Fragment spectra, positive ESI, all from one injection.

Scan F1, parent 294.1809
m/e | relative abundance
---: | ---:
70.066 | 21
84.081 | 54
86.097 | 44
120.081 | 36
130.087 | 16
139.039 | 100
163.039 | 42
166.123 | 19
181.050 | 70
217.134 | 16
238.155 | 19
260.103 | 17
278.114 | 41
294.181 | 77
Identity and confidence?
By mass alone: 166.123 C10H16NO+, 139.039 C7H7O3+, 130.087 C6H12NO2+, 120.081 C8H10N+, 86.097 C5H12N+, 84.081 C5H10N+, 70.066 C4H8N+. No formula scored well. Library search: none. Retention time: 115 s.

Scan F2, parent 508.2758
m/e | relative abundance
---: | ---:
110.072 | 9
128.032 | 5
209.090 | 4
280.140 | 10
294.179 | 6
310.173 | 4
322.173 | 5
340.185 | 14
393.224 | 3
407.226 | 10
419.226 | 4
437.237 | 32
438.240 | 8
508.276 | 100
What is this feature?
Best ion formula, uncertain: C24H38N5O7+. A better scan would help confirm this. Retention time: 117 s.

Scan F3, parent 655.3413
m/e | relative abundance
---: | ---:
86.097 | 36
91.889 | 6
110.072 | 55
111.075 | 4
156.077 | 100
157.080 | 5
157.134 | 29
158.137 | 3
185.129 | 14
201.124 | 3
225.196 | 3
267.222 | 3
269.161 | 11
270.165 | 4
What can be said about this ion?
Best ion formula, uncertain: C28H47N8O10+. (p = 0.74). Retention time: 118 s.

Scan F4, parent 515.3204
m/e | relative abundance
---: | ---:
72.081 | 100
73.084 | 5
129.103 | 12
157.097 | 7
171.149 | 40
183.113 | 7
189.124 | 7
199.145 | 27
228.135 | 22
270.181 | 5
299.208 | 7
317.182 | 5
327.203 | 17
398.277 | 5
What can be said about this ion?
Likely formula C23H42N6O7 ([M+H]+, ion C23H43N6O7+). (p = 0.81). Retention time: 120 s.
Chance of each structure for C23H42N6O7 [M+H]+: CC(NC(=O)C(NC(=O)C(C)NC(=O)CNC(=O)C(NC(=O)C(N)C(C)C)C(C)C)C(C)C)C(=O)O (in silico) (13%); other (87%)

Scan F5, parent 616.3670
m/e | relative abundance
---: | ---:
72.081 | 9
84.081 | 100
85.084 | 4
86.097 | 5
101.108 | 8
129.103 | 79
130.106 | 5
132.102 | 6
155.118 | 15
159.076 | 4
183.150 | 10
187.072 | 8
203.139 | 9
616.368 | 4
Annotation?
Best ion formula, uncertain: C27H50N7O9+. (p = 0.59). Retention time: 120 s.

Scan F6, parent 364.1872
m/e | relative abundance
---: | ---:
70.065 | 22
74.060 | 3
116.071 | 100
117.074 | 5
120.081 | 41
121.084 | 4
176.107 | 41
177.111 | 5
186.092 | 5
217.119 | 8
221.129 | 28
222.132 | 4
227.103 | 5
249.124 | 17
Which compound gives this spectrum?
[M+H]+ of C18H25N3O5; probably Phe-Thr-Pro, CC(O)C(NC(=O)C(N)Cc1ccccc1)C(=O)N1CCCC1C(=O)O or a near isomer. (p = 0.74). Retention time: 124 s.
Chance of each structure for C18H25N3O5 [M+H]+: Phe-Thr-Pro, CC(O)C(NC(=O)C(N)Cc1ccccc1)C(=O)N1CCCC1C(=O)O (74%); other (26%)

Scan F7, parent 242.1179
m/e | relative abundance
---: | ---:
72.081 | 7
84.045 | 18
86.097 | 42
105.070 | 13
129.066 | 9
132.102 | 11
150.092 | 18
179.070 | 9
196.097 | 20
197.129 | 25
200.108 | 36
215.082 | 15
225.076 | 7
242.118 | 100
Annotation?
Mass differences fit C2H2O to 200.108. Best ion formula, uncertain: C15H16NO2+. Retention time: 130 s.

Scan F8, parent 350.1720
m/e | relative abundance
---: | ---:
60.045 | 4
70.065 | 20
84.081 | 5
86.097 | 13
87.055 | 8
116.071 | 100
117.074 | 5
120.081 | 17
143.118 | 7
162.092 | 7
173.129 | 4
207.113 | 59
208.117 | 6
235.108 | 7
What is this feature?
[M+H]+ of C17H23N3O5; probably Ser-Phe-Pro, NC(CO)C(=O)NC(Cc1ccccc1)C(=O)N1CCCC1C(=O)O or a near isomer. (p = 0.74). Retention time: 132 s.
Chance of each structure for C17H23N3O5 [M+H]+: Ser-Phe-Pro, NC(CO)C(=O)NC(Cc1ccccc1)C(=O)N1CCCC1C(=O)O (74%); other (26%)

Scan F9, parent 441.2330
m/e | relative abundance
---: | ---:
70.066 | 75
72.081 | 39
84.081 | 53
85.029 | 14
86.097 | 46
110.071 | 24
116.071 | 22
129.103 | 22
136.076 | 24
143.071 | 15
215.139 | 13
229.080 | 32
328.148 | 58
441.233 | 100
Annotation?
Best ion formula, uncertain: C18H34N4NaO7+. (p = 0.51). Retention time: 133 s.

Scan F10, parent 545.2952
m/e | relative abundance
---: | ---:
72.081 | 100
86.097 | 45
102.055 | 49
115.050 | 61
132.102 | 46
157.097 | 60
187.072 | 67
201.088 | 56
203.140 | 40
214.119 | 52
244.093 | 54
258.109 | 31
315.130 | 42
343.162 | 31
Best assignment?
Likely formula C23H40N6O9 ([M+H]+, ion C23H41N6O9+). Likely class: Carboxylic acids and derivatives. (p = 0.85). Retention time: 134 s.

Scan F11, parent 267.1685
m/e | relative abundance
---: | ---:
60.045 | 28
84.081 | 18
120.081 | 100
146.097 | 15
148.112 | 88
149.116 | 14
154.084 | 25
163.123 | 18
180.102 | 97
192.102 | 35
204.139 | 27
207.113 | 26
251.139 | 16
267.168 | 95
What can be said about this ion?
Likely formula C12H24N2O3 ([M+Na]+, ion C12H24N2NaO3+). Likely class: Carboxylic acids and derivatives. (p = 0.74). Retention time: 135 s.
Chance of each structure for C12H24N2O3 [M+Na]+: Leucylleucine, CC(C)CC(N)C(=O)NC(CC(C)C)C(=O)O (14%); H-Ile-Leu-OH, CCC(C)C(N)C(=O)NC(CC(C)C)C(=O)O (10%); Isoleucylisoleucine, CCC(C)C(N)C(=O)NC(C(=O)O)C(C)CC (6%); H-Leu-Ile-OH, CCC(C)C(NC(=O)C(N)CC(C)C)C(=O)O (3%); other (67%)

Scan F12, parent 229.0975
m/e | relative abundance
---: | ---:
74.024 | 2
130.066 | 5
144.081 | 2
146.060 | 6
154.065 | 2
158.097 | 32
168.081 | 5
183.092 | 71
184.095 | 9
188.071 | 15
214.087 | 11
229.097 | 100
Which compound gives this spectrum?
Mass differences fit CH2O2 to 183.092. Tentatively CC1=NC(C(=O)O)Cc2c1[nH]c1ccccc21 (C13H12N2O2, [M+H]+). (p = 0.56). Retention time: 137 s.
Chance of each structure for C13H12N2O2 [M+H]+: CC1=NC(C(=O)O)Cc2c1[nH]c1ccccc21 (56%); other (44%)

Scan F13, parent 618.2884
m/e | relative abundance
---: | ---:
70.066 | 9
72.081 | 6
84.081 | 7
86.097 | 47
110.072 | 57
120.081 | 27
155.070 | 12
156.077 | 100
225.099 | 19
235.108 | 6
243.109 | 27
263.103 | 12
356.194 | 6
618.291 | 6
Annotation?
Best ion formula, uncertain: C28H40N7O9+. (p = 0.84). Retention time: 137 s.

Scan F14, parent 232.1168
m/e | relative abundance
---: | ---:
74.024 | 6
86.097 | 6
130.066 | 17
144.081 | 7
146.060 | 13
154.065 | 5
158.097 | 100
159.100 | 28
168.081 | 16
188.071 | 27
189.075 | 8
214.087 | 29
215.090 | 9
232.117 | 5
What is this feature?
[M+H]+ of C13H14N2O2, probably Tetrahydroharman-3-carboxylic acid, CC1NC(C(=O)O)Cc2c1[nH]c1ccccc21. The selected precursor is its M+1 isotope peak. (p = 0.75). Retention time: 137 s.

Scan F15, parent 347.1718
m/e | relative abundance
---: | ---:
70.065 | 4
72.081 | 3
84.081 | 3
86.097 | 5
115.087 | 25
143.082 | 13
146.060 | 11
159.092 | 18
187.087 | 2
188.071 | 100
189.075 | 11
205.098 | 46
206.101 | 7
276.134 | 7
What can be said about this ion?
[M+H]+ of C17H22N4O4; probably CC(N)C(=O)NC(C)C(=O)NC(Cc1c[nH]c2ccccc12)C(=O)O or a near isomer. (p = 0.75). Retention time: 138 s.
Chance of each structure for C17H22N4O4 [M+H]+: CC(N)C(=O)NC(C)C(=O)NC(Cc1c[nH]c2ccccc12)C(=O)O (75%); other (25%)

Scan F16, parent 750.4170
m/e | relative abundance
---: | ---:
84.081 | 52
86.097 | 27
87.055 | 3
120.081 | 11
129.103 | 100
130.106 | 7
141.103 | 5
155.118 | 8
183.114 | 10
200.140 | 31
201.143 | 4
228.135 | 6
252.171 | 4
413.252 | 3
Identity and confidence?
By mass alone: 155.118 C8H15N2O+, 141.103 C7H13N2O+, 129.103 C6H13N2O+, 120.081 C8H10N+, 86.097 C5H12N+, 84.081 C5H10N+. No formula scored well. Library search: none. Retention time: 138 s.

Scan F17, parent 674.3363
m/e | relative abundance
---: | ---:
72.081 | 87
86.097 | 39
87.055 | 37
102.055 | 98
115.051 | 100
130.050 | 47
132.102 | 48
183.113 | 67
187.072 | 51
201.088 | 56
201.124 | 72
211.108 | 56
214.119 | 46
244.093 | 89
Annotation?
Likely formula C28H47N7O12 ([M+H]+, ion C28H48N7O12+). (p = 0.90). Retention time: 143 s.

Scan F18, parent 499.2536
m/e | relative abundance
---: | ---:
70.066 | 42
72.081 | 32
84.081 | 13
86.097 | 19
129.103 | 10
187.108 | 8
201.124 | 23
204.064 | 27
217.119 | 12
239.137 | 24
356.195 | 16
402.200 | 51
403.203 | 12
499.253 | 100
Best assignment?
By mass alone: 129.103 C6H13N2O+, 86.097 C5H12N+, 84.081 C5H10N+, 72.081 C4H10N+, 70.066 C4H8N+. No formula scored well. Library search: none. Retention time: 144 s.

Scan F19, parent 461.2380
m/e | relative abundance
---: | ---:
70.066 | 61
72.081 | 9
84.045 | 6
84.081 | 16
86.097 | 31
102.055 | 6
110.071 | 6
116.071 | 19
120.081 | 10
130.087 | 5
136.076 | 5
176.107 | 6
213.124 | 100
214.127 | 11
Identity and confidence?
By mass alone: 120.081 C8H10N+, 116.071 C5H10NO2+, 110.071 C5H8N3+, 86.097 C5H12N+, 84.081 C5H10N+, 84.045 C4H6NO+, 72.081 C4H10N+, 70.066 C4H8N+. No formula scored well. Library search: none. Retention time: 145 s.

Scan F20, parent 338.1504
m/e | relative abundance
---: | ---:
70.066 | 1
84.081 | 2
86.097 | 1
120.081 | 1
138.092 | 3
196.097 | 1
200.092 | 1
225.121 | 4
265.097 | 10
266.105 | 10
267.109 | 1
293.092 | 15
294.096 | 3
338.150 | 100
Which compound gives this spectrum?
Mass differences fit C2H7N to 293.092. [M+H]+ of C19H19N3O3, probably Zolpidem carboxylic acid, Cc1ccc2nc(-c3ccc(C(=O)O)cc3)c(CC(=O)N(C)C)n2c1. (p = 0.81). Retention time: 149 s.
Chance of each structure for C19H19N3O3 [M+H]+: Zolpidem carboxylic acid, Cc1ccc2nc(-c3ccc(C(=O)O)cc3)c(CC(=O)N(C)C)n2c1 (81%); Cc1ccc(-c2nc3ccc(C(=O)O)cn3c2CC(=O)N(C)C)cc1 (9%); other (10%)

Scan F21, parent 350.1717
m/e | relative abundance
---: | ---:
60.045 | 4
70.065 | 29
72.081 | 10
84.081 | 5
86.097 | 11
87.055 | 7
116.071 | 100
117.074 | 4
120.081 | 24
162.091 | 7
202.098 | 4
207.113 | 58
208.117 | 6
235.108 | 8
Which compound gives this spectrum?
[M+H]+ of C17H23N3O5; probably Ser-Phe-Pro, NC(CO)C(=O)NC(Cc1ccccc1)C(=O)N1CCCC1C(=O)O or a near isomer. (p = 0.74). Retention time: 152 s.
Chance of each structure for C17H23N3O5 [M+H]+: Ser-Phe-Pro, NC(CO)C(=O)NC(Cc1ccccc1)C(=O)N1CCCC1C(=O)O (74%); other (26%)

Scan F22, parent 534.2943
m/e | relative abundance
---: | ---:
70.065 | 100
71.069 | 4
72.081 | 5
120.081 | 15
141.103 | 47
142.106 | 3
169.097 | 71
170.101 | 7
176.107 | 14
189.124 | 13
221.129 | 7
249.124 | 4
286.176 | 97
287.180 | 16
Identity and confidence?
By mass alone: 169.097 C8H13N2O2+, 141.103 C7H13N2O+, 120.081 C8H10N+, 70.065 C4H8N+. No formula scored well. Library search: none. Retention time: 153 s.

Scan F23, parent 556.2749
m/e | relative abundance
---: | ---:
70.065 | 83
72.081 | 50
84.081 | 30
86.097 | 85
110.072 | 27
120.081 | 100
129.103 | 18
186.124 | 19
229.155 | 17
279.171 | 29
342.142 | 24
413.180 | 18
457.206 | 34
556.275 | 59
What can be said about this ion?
By mass alone: 129.103 C6H13N2O+, 120.081 C8H10N+, 110.072 C5H8N3+, 86.097 C5H12N+, 84.081 C5H10N+, 72.081 C4H10N+, 70.065 C4H8N+. No formula scored well. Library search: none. Retention time: 154 s.

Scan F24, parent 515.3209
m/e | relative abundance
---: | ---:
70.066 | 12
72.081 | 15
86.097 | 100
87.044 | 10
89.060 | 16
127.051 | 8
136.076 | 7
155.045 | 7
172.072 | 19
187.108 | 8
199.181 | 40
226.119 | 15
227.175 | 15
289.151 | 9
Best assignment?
By mass alone: 172.072 C6H10N3O3+, 136.076 C8H10NO+, 127.051 C5H7N2O2+, 89.060 C4H9O2+, 87.044 C4H7O2+, 86.097 C5H12N+, 72.081 C4H10N+, 70.066 C4H8N+. No formula scored well. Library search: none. Retention time: 156 s.

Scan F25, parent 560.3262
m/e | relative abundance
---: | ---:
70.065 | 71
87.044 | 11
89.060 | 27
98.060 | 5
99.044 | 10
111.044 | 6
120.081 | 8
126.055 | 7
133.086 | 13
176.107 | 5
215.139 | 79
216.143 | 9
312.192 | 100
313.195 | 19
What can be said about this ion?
Best ion formula, uncertain: C24H50NO13+. A better scan would help confirm this. Some main peaks are unassigned, so the spectrum may be mixed. Retention time: 158 s.

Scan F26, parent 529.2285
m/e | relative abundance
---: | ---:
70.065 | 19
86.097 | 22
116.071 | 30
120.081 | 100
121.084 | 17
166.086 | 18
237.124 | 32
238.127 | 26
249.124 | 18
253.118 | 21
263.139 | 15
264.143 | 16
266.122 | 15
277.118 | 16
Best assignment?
Best ion formula, uncertain: C26H33N4O8+. A better scan would help confirm this. (p = 0.84). Retention time: 161 s.

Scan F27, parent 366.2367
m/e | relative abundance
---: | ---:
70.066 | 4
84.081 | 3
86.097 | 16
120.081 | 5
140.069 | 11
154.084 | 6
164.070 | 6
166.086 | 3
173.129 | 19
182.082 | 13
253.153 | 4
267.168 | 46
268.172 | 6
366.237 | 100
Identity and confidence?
Likely formula C17H33N3O4 ([M+Na]+, ion C17H33N3NaO4+). (p = 0.90). Retention time: 162 s.

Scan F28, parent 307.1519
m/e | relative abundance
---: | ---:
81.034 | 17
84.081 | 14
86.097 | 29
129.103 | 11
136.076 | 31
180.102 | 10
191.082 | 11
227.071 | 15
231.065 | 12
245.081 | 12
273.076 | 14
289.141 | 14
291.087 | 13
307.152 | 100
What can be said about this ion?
Mass differences fit H2O to 289.141. By mass alone: 136.076 C8H10NO+, 129.103 C6H13N2O+, 86.097 C5H12N+, 84.081 C5H10N+, 81.034 C5H5O+. Candidate ion formulas, none certain: C13H19N6O3+ 0.80. Top candidate: [M+H]+ of C13H18N6O3. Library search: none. Retention time: 163 s.

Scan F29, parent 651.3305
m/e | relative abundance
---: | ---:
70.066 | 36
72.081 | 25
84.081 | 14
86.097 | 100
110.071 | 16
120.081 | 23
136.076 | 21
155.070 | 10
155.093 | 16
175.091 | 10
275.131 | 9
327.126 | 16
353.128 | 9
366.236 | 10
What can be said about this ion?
By mass alone: 155.093 C6H11N4O+, 136.076 C8H10NO+, 120.081 C8H10N+, 110.071 C5H8N3+, 86.097 C5H12N+, 84.081 C5H10N+, 72.081 C4H10N+, 70.066 C4H8N+. No formula scored well. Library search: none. Retention time: 163 s.

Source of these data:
Sample origin: Homo sapiens
Acquired on: Q Exactive
Study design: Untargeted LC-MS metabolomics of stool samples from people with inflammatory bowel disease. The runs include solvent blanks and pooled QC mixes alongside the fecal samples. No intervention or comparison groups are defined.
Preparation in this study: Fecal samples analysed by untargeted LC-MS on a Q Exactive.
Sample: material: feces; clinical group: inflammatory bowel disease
Study: IBD Stool Samples Metabolomics
